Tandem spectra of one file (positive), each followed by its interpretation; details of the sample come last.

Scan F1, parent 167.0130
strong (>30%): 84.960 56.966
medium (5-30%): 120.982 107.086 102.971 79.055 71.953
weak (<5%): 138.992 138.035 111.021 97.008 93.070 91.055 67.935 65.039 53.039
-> Reads as calcium adduct ion (CaC5H7N2O2+). It comes off at 460 s.

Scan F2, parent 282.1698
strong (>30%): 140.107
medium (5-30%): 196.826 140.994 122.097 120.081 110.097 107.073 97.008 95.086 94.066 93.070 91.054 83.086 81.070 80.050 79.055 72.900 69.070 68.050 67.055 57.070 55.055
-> Likely formula C15H23NO4 ([M+H]+, ion C15H24NO4+). It comes off at 458 s.
Peaks:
- 55.055 C4H7+
- 57.070 C4H9+
- 67.055 C5H7+
- 68.050 C4H6N+
- 69.070 C5H9+
- 79.055 C6H7+
- 80.050 C5H6N+
- 81.070 C6H9+
- 83.086 C6H11+ (C9H13NO4 lost)
- 91.054 C7H7+ (C8H17NO4 lost)
- 93.070 C7H9+ (C8H15NO4 lost)
- 94.066 C6H8N+ (C9H16O4 lost)
- 95.086 C7H11+ (C8H13NO4 lost)
- 110.097 C7H12N+ (C8H12O4 lost)
- 120.081 C8H10N+ (C7H14O4 lost)
- 122.097 C8H12N+ (C7H12O4 lost)
- 140.107 C8H14NO+ (C7H10O3 lost)
Possible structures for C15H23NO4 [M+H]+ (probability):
- 11% CC=C(C)C(=O)OC1CCN2CCC(COC(C)=O)C12
- 4% CC=C(C)C(=O)OC1CC2CC(OC(C)=O)C(C1)N2C
- 85% none of these

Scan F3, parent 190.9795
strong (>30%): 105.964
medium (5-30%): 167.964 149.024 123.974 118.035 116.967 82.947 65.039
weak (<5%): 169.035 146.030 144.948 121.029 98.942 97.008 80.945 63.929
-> Reads as calcium adduct ion (CaC3H7N2O3S+). It comes off at 463 s.

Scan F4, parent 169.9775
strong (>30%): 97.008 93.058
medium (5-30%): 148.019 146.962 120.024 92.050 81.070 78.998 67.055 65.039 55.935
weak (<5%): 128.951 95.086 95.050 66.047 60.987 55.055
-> No formula scored well. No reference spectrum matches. It comes off at 458 s.

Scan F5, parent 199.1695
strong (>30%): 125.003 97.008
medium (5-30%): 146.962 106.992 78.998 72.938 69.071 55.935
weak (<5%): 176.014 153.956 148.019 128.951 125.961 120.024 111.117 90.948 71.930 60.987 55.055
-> Ion formula probably C12H23O2+. The call may need more than this one scan. Some main peaks are unassigned, so the spectrum may be mixed. It comes off at 463 s.

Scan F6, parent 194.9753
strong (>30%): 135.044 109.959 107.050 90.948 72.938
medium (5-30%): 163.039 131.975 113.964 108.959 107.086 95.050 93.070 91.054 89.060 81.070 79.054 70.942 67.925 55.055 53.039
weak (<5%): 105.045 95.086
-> No formula scored well. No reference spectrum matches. It comes off at 459 s.

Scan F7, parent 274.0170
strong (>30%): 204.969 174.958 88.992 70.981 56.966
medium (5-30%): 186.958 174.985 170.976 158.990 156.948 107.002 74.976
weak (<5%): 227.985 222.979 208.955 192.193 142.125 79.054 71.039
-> Likely inorganic or metal-containing ion. It comes off at 458 s.

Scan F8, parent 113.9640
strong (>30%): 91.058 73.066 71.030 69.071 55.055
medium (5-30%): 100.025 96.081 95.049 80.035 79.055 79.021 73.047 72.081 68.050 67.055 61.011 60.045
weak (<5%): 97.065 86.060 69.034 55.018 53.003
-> No formula scored well. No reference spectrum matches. It comes off at 458 s.

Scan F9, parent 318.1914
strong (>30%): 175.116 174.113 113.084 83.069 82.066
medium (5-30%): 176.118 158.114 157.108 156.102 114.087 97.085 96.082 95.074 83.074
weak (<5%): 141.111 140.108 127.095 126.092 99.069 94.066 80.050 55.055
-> Tentatively CC(C)C(O)(C(=O)OCC1CC[N+]2([O-])CCC(O)C12)C(C)O or a related isomer (C15H27NO6, [M+H]+). Likely class: Pyrrolizidines. It comes off at 462 s.
Peaks:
- 55.055 C4H7+
- 82.066 C5H8N+
- 96.082 C6H10N+
- 126.092 C7H12NO+ (C8H16O5 lost)
- 140.108 C8H14NO+ (C7H14O5 lost)
- 156.102 C8H14NO2+ (C7H14O4 lost)
- 174.113 C8H16NO3+ (C7H12O3 lost)
Possible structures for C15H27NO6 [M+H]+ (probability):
- 34% CC(C)C(O)(C(=O)OCC1CC[N+]2([O-])CCC(O)C12)C(C)O
- 15% CC(C)C(O)(C(=O)OC1CC[N+]2([O-])CCC(CO)C12)C(C)O
- 51% none of these

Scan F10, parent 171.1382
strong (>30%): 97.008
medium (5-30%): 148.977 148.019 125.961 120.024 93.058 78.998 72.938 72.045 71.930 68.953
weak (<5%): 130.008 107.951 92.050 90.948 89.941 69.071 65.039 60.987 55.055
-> Likely formula C10H18O2 ([M+H]+, ion C10H19O2+). Some main peaks are unassigned, so the spectrum may be mixed. It comes off at 460 s.

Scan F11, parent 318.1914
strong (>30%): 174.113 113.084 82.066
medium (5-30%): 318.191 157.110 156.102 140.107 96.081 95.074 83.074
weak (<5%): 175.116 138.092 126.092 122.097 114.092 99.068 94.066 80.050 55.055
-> Tentatively CC(C)C(O)(C(=O)OCC1CC[N+]2([O-])CCC(O)C12)C(C)O or a related isomer (C15H27NO6, [M+H]+). Likely class: Pyrrolizidines. It comes off at 460 s.
Peaks:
- 82.066 C5H8N+
- 94.066 C6H8N+
- 96.081 C6H10N+
- 126.092 C7H12NO+ (C8H16O5 lost)
- 140.107 C8H14NO+ (C7H14O5 lost)
- 156.102 C8H14NO2+ (C7H14O4 lost)
- 174.113 C8H16NO3+ (C7H12O3 lost)
- 318.191 C15H28NO6+ (precursor)
Possible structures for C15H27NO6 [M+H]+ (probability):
- 36% CC(C)C(O)(C(=O)OCC1CC[N+]2([O-])CCC(O)C12)C(C)O
- 15% CC(C)C(O)(C(=O)OC1CC[N+]2([O-])CCC(CO)C12)C(C)O
- 49% none of these

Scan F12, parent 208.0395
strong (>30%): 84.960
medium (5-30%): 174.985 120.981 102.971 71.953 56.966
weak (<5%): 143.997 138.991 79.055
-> Likely inorganic or metal-containing ion. It comes off at 462 s.

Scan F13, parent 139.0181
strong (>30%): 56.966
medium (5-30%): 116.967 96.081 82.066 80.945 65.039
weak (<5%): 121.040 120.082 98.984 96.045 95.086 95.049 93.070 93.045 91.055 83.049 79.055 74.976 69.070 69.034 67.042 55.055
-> Low-mass fragments fit 65.039 C5H5+. No formula scored well. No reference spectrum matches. It comes off at 463 s.

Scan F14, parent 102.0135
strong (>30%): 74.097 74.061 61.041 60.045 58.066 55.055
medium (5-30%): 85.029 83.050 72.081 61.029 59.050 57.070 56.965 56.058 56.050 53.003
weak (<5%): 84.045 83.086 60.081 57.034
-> No formula scored well. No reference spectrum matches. It comes off at 459 s.

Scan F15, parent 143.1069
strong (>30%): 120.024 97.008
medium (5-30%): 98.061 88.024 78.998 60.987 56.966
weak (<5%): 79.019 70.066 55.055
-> Ion formula probably C8H15O2+. The call may need more than this one scan. Some main peaks are unassigned, so the spectrum may be mixed. It comes off at 460 s.

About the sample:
Mass spectrometer: Thermo-Fisher Q-Orbitrap MS/MS
Preparation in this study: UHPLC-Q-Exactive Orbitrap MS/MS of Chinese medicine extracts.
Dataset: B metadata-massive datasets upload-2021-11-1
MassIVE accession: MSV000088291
